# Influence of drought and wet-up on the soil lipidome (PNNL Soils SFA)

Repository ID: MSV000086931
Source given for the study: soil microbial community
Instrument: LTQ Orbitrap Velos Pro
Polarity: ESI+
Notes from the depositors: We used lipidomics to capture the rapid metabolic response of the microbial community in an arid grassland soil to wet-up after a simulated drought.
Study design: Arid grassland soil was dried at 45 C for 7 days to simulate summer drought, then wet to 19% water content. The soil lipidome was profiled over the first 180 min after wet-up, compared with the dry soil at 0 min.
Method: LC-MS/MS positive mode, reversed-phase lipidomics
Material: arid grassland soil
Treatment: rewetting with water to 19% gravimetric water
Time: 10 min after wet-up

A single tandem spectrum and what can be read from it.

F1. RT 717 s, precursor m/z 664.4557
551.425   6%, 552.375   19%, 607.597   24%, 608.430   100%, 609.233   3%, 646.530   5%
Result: Best ion formula, uncertain: C42H64O4P+. The selected precursor is its M+1 isotope peak.
